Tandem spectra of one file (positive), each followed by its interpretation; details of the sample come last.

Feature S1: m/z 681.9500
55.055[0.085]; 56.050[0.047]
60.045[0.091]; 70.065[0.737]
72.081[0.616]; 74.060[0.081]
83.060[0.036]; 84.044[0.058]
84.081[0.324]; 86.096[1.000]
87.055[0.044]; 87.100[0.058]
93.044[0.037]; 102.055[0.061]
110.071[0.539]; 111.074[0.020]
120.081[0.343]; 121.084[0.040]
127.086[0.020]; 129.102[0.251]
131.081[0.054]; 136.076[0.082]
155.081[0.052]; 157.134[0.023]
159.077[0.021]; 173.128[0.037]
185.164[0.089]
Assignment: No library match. No confident formula. By mass alone: 120.081 C8H10N+, 86.096 C5H12N+, 84.081 C5H10N+, 74.060 C3H8NO+, 72.081 C4H10N+, 70.065 C4H8N+, 60.045 C2H6NO+, 55.055 C4H7+. Possible markers: 120.081 (phenylalanine immonium), 86.096 (leucine or isoleucine immonium), 84.081 (lysine or pipecolate immonium). tR 5.2 min.

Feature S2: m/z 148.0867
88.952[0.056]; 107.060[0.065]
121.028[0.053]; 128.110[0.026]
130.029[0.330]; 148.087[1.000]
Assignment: Tentative composition C8H10N3+. A better scan would help confirm this. tR 5.3 min.

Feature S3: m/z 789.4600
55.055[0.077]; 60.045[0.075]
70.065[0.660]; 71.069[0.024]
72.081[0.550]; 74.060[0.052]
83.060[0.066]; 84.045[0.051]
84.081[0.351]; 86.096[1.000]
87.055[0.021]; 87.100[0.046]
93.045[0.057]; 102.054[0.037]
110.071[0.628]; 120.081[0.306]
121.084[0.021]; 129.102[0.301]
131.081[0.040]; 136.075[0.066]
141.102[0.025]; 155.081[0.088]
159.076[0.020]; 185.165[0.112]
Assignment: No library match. No confident formula. By mass alone: 120.081 C8H10N+, 110.071 C5H8N3+, 86.096 C5H12N+, 84.081 C5H10N+, 72.081 C4H10N+, 70.065 C4H8N+, 60.045 C2H6NO+, 55.055 C4H7+. Possible markers: 120.081 (phenylalanine immonium), 110.071 (histidine immonium), 84.081 (lysine or pipecolate immonium). tR 5.3 min.

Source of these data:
Acquired on: Q Exactive
Sample metadata: run type: blank
Study: ABX 3D Mouse Plates 22-28
Tags: 3DMouse
Repository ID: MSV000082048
